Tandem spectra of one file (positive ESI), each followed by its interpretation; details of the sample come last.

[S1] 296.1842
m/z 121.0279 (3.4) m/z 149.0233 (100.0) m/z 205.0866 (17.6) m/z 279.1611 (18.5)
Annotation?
[M+NH4]+ of C16H22O4; probably Dibutyl phthalate, CCCCOC(=O)c1ccccc1C(=O)OCCCC or a near isomer. Class: Benzene and substituted derivatives. (p = 0.90). Eluted at 11.0 min.
Ranked candidates for C16H22O4 [M+NH4]+: Dibutyl phthalate, CCCCOC(=O)c1ccccc1C(=O)OCCCC 45%; Diisobutyl phthalate, CC(C)COC(=O)c1ccccc1C(=O)OCC(C)C 3%; none of these 52%

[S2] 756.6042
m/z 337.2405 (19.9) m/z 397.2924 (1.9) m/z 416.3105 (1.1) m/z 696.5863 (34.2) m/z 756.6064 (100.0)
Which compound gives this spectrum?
Formula candidates: C43H82NO9+ (95% of fragment height). Eluted at 9.2 min.

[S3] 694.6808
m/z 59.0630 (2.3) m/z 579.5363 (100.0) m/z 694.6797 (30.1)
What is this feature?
Reads as inorganic or metal-containing ion. (p = 0.80). Eluted at 8.7 min.

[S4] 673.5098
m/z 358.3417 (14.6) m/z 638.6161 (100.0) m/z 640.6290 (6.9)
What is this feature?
Reads as inorganic or metal-containing ion. (p = 0.80). Eluted at 9.2 min.

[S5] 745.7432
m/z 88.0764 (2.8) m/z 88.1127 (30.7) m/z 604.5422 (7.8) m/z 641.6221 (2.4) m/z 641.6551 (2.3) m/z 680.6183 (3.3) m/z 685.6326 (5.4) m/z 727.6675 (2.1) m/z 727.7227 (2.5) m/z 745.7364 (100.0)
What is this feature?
Small ions: 88.1127 C5H14N+, 88.0764 C4H10NO+. Eluted at 9.3 min.

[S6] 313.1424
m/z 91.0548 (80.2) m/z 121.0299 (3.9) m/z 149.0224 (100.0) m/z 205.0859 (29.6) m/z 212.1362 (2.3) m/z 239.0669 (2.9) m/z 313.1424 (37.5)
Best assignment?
[M+H]+ of C19H20O4; probably Benzyl butyl phthalate, CCCCOC(=O)c1ccccc1C(=O)OCc1ccccc1 or a near isomer. Class: Benzene and substituted derivatives. (p = 0.81). Eluted at 8.7 min.
Ranked candidates for C19H20O4 [M+H]+: Benzyl butyl phthalate, CCCCOC(=O)c1ccccc1C(=O)OCc1ccccc1 45%; none of these 55%

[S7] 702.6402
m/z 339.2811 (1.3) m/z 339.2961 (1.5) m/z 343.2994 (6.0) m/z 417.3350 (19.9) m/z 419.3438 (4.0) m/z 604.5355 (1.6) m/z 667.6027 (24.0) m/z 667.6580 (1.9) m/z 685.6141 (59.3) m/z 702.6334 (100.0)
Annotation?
Fragments: 685.6141 C45H81O4+, 667.6027 C45H79O3+, 417.3350 C27H45O3+. Best ion formula, uncertain: C45H84NO4+. Eluted at 8.8 min.

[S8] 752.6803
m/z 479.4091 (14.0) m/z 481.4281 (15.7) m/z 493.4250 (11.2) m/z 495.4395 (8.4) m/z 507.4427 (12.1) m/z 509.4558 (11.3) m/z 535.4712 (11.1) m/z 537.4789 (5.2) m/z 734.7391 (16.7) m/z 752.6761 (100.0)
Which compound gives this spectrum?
Ion formula C46H90NO6+; adduct and structure open. (p = 1.00). Eluted at 9.7 min.

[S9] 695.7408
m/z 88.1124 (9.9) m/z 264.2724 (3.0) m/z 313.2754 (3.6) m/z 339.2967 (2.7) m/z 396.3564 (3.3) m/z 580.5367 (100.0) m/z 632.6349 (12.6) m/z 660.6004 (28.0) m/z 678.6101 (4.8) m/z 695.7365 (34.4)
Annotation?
Reads as inorganic or metal-containing ion. (p = 0.80). Eluted at 8.9 min.

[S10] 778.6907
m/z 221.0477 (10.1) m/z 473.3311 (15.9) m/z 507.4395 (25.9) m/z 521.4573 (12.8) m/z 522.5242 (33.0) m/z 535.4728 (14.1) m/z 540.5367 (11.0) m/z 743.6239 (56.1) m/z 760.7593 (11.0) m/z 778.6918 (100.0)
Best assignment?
Best ion formula, uncertain: C48H92NO6+. Class: Glycerolipids. A better scan would help confirm this. (p = 0.86). Eluted at 9.7 min.

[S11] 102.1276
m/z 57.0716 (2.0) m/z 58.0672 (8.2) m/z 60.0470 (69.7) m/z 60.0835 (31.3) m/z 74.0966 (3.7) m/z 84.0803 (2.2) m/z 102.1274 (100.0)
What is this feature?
Best ion formula, uncertain: C6H16N+. Eluted at 8.8 min.

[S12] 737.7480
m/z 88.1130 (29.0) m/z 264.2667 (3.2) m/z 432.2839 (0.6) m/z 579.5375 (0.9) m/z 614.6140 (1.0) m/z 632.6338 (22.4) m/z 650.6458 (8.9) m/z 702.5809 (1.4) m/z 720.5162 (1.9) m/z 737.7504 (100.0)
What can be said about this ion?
Formula candidates: C47H97N2O3+ (49% of fragment height). Small ions: 88.1130 C5H14N+. Eluted at 8.9 min.

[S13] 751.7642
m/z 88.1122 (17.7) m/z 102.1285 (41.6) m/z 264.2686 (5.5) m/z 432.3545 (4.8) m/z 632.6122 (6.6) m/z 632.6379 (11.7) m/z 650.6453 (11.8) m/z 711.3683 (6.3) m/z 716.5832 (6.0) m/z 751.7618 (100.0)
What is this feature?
Formula candidates: C48H99N2O3+ (44% of fragment height). Small ions: 102.1285 C6H16N+, 88.1122 C5H14N+. Eluted at 8.9 min.

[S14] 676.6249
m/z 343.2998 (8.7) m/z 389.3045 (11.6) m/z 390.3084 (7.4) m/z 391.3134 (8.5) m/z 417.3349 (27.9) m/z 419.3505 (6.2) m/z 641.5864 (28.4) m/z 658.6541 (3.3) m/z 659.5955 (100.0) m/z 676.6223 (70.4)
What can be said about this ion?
Neutral losses: NH3 to 659.5955, H2O + NH3 to 641.5864. Eluted at 8.8 min.

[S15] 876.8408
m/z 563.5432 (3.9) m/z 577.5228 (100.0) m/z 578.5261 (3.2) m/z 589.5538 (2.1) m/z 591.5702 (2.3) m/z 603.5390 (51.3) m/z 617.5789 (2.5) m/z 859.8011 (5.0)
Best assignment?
Best ion formula, uncertain: C56H110NO5+. A better scan would help confirm this. Eluted at 11.1 min.

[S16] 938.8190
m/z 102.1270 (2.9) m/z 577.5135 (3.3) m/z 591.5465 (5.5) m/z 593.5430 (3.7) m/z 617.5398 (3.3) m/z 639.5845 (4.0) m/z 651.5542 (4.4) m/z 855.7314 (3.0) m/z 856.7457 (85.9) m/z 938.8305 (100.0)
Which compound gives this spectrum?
Likely formula C60H104O6 ([M+NH4]+, ion C60H108NO6+). (p = 0.78). Eluted at 10.5 min.

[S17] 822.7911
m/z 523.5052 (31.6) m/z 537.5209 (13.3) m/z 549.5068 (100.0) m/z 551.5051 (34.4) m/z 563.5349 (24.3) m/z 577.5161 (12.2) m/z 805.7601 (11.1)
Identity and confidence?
Ion formula C52H104NO5+; adduct and structure open. A better scan would help confirm this. Eluted at 10.8 min.

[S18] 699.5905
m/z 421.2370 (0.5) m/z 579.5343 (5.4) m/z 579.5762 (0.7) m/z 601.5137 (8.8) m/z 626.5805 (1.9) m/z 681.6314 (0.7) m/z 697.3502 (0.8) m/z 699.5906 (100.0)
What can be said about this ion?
Best ion formula, uncertain: C43H80NaO5+. Eluted at 8.9 min.

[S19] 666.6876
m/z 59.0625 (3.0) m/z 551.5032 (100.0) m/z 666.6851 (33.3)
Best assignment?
Reads as inorganic or metal-containing ion. (p = 0.80). Eluted at 8.9 min.

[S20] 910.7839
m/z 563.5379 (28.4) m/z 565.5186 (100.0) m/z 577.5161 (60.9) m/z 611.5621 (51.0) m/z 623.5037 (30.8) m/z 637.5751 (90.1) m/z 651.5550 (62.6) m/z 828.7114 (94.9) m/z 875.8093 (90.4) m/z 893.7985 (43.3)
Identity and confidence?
Assigned ions: 828.7114 C52H94NO6+, 651.5550 C40H75O6+, 637.5751 C40H77O5+, 611.5621 C38H75O5+, 577.5161 C37H69O4+, 565.5186 C36H69O4+. Best ion formula, uncertain: C58H104NO6+. Class: Glycerolipids. (p = 0.83). Eluted at 10.3 min.

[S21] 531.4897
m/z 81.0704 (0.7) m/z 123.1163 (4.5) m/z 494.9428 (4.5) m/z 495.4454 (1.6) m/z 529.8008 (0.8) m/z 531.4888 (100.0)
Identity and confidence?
Small ions: 123.1163 C9H15+, 81.0704 C6H9+. Eluted at 9.7 min.

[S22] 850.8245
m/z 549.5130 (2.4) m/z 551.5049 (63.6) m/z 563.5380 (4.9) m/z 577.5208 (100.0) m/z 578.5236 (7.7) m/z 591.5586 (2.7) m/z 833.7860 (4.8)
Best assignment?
Best ion formula, uncertain: C54H108NO5+. Eluted at 11.1 min.

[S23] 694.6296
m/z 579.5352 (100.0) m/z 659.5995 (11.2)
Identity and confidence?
Reads as inorganic or metal-containing ion. (p = 0.80). Eluted at 8.9 min.

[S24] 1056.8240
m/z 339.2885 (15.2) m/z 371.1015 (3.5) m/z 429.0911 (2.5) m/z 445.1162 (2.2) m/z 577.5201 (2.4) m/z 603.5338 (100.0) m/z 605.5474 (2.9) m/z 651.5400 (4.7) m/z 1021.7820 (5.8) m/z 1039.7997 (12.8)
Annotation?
Best ion formula, uncertain: C60H115NO11P+. (p = 0.62). Eluted at 8.7 min.
Ranked candidates for C60H111O11P [M+NH4]+: CCCCCCCCC=CCCCCCCCC(=O)OCC(O)COP(=O)(O)OCC(COC(=O)CCCCCCCC=CCCCCCCCC)OC(=O)CCCCCCCC=CCCCCCCCC 10%; CCCCCCCCC=CCCCCCCCC(=O)OCC(COP(=O)(O)OCC(CO)OC(=O)CCCCCCCC=CCCCCCCCC)OC(=O)CCCCCCCC=CCCCCCCCC 6%; none of these 84%

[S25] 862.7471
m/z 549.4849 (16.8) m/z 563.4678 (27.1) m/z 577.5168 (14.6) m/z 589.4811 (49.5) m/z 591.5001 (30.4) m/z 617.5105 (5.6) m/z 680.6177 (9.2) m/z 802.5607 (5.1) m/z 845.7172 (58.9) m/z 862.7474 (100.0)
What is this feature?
Fragment formulas: 845.7172 C53H97O7+, 589.4811 C37H65O5+. Likely formula C53H96O7 ([M+NH4]+, ion C53H100NO7+). (p = 0.97). Eluted at 9.2 min.

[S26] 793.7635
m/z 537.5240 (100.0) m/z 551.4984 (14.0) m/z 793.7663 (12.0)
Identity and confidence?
Likely formula C51H100O5 ([M+H]+, ion C51H101O5+). Class: Glycerolipids. (p = 0.72). Eluted at 10.9 min.

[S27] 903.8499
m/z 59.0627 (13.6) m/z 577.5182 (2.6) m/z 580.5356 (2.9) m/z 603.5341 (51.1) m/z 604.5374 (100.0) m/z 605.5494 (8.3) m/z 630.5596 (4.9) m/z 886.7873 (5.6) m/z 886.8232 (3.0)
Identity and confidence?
Best ion formula, uncertain: C57H111N2O5+. This ion alone may not settle the call. Eluted at 11.0 min.

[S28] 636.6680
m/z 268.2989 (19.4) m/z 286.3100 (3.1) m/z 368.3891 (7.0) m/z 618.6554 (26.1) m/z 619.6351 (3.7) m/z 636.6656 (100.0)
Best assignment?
[M+H]+ of C42H85NO2; a weak lead is N-[(2S,3R)-3-hydroxyoctadecan-2-yl]tetracosanamide, CCCCCCCCCCCCCCCCCCCCCCCC(=O)NC(C)C(O)CCCCCCCCCCCCCCC or something close to it. (p = 0.53). Eluted at 9.3 min.
Ranked candidates for C42H85NO2 [M+H]+: N-[(2S,3R)-3-hydroxyoctadecan-2-yl]tetracosanamide, CCCCCCCCCCCCCCCCCCCCCCCC(=O)NC(C)C(O)CCCCCCCCCCCCCCC 53%; N-(1-hydroxyoctadecan-2-yl)tetracosanamide, CCCCCCCCCCCCCCCCCCCCCCCC(=O)NC(CO)CCCCCCCCCCCCCCCC 5%; none of these 42%

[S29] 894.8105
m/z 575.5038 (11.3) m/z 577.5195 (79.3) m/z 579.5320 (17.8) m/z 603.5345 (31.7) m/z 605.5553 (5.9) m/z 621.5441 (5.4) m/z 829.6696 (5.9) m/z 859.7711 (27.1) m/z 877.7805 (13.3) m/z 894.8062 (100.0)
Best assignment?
Best ion formula, uncertain: C55H108NO7+. Eluted at 9.7 min.

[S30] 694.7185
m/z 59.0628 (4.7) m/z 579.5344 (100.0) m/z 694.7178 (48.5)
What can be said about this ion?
Reads as inorganic or metal-containing ion. (p = 0.80). Eluted at 9.3 min.

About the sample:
Organism: Mus musculus
Study design: Macrophages from wild type and RAGE knockout mice were left untreated or exposed to BSA control, palmitate plus oleate, or conditioned media from adipocytes treated with BSA or palmitate plus oleate. The study examines how fatty acids and genotype affect macrophage lipid levels, with 4 replicates per group.
This injection: method: QTOF positive mode; material: macrophages; treatment: adipocyte conditioned medium, palmitate + oleate; genotype: wild type
Dataset: Metabolomics Workbench ST000684 - GNPS - Effect of fatty acids on macrophage (wild type versus knockout) lipid levels
Tags: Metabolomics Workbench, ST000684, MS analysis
